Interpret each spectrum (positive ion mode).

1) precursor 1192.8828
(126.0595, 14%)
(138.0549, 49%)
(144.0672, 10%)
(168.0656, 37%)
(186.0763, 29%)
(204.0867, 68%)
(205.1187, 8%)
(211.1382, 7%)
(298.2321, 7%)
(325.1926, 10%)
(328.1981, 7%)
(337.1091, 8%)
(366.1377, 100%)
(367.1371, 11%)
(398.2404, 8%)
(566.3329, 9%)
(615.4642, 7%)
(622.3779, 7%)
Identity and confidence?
Fragments with one fitting formula: 168.0656 C8H10NO3+, 138.0549 C7H8NO2+. No confident formula. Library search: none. Eluted at 4.4 min.

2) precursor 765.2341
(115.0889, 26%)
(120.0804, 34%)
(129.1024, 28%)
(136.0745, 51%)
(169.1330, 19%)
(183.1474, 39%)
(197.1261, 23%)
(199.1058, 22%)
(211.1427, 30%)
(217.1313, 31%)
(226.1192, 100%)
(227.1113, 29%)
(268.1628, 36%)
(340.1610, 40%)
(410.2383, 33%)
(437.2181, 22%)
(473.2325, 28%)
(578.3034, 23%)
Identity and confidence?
Fragments with one fitting formula: 129.1024 C6H13N2O+, 120.0804 C8H10N+. Commonly read as 120.0804 (phenylalanine immonium), though other structures fit. No confident formula. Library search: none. Eluted at 4.6 min.

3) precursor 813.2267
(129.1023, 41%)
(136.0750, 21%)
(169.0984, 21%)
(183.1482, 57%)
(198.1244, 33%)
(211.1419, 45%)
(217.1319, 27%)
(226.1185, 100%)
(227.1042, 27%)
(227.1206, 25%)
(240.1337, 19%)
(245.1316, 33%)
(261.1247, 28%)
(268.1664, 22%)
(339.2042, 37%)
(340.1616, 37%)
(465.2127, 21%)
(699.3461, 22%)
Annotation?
Fragments with one fitting formula: 129.1023 C6H13N2O+. No confident formula. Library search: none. Eluted at 4.8 min.

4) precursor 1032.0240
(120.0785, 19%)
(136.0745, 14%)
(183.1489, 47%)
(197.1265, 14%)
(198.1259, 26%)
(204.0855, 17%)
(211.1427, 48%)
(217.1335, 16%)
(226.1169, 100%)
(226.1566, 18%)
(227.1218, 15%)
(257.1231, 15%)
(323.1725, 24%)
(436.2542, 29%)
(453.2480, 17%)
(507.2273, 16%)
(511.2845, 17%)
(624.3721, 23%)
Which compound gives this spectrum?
No confident formula. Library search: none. Eluted at 4.9 min.

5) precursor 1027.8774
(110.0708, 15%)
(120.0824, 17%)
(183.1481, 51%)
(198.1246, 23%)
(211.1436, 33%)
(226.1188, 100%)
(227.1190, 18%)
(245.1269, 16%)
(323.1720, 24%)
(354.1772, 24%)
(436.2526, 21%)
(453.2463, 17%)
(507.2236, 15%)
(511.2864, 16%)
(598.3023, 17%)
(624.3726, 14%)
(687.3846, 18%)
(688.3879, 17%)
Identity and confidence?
Fragments with one fitting formula: 110.0708 C5H8N3+. Commonly read as 110.0708 (histidine immonium), though other structures fit. No confident formula. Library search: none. Eluted at 5.0 min.

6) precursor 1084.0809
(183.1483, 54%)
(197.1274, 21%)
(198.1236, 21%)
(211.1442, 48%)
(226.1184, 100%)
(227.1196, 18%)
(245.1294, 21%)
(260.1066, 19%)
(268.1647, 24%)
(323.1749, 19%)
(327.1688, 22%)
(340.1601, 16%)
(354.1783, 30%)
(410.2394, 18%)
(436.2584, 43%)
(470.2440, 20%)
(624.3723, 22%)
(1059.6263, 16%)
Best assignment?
No confident formula. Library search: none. Eluted at 5.0 min.

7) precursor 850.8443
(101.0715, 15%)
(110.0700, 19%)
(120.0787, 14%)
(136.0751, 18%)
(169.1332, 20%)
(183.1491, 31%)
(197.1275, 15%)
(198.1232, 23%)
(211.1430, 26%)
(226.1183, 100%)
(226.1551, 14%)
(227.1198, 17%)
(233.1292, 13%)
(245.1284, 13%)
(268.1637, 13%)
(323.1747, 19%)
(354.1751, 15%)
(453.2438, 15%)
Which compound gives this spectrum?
Fragments with one fitting formula: 169.1332 C9H17N2O+, 101.0715 C4H9N2O+. No confident formula. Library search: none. Eluted at 5.0 min.

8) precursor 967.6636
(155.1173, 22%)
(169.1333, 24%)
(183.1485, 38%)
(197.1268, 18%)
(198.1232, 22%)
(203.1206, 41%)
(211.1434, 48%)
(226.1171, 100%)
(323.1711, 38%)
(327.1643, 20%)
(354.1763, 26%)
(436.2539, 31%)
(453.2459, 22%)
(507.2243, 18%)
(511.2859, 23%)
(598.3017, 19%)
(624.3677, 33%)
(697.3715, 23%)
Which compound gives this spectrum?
Fragments with one fitting formula: 169.1333 C9H17N2O+. No confident formula. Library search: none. Eluted at 5.1 min.

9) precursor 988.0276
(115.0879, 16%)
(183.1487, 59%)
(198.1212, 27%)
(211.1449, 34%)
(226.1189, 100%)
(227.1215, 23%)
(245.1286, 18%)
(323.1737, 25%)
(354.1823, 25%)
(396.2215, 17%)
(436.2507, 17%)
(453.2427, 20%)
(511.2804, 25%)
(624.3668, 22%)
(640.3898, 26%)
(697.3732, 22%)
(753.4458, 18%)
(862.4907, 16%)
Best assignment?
No confident formula. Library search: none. Eluted at 5.3 min.

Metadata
Sample origin: Homo sapiens
MS platform: maXis
Method: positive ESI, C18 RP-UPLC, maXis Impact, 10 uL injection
Extract: methanol-water (4:1)
Material: breast milk
Clinical group: healthy
